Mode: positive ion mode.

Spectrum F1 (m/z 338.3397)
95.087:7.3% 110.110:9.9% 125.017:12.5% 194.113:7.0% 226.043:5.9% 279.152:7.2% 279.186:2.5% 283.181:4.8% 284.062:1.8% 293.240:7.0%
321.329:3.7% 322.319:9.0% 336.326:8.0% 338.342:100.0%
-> Composition C22H44NO+; not identified further. This scan alone may not settle the call. Retention 9.7 min.

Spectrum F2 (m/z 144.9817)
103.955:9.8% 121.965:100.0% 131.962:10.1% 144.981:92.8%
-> Ion formula probably C5H2N2NaS+. This scan alone may not settle the call. Much of the strong signal is not assigned to this ion. Retention 9.8 min.

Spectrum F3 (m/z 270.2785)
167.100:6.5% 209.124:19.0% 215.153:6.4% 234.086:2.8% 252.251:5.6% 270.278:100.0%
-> Ion formula probably C17H36NO+. Retention 9.8 min.

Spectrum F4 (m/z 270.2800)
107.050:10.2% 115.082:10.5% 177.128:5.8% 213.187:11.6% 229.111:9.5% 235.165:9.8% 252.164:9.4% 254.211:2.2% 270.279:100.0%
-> Ion formula probably C17H36NO+. This scan alone may not settle the call. Retention 9.8 min.

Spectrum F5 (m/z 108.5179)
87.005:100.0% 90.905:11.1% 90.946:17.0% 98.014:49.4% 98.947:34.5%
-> Likely inorganic or metal-containing ion. This scan alone may not settle the call. (p = 0.72). Retention 10.0 min.

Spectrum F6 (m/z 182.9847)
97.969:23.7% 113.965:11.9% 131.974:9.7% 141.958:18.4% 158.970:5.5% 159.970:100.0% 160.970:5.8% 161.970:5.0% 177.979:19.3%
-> Likely inorganic or metal-containing ion. (p = 0.80). Retention 10.0 min.

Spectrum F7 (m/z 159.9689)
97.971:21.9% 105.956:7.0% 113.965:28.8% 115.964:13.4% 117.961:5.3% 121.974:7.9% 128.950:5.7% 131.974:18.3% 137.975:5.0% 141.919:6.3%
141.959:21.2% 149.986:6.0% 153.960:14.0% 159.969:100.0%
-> Likely inorganic or metal-containing ion. (p = 0.80). Retention 10.0 min.

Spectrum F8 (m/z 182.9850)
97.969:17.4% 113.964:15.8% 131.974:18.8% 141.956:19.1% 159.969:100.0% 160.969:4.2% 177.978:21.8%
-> Likely inorganic or metal-containing ion. (p = 0.80). Retention 10.0 min.

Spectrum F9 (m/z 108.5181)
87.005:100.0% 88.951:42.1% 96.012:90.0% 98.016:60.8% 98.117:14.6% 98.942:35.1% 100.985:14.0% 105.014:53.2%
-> Likely inorganic or metal-containing ion. This scan alone may not settle the call. (p = 0.73). Retention 10.0 min.

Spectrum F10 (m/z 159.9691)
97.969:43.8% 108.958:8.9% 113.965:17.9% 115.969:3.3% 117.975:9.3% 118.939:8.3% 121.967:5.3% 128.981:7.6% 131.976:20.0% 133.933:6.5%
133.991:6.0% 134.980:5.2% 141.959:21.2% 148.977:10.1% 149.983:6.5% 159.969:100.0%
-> Likely inorganic or metal-containing ion. (p = 0.80). Retention 10.0 min.

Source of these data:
Acquired on: maXis
Sample metadata: run type: blank
Data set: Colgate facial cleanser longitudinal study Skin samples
Keywords: Facial cleanser, skin, temporal
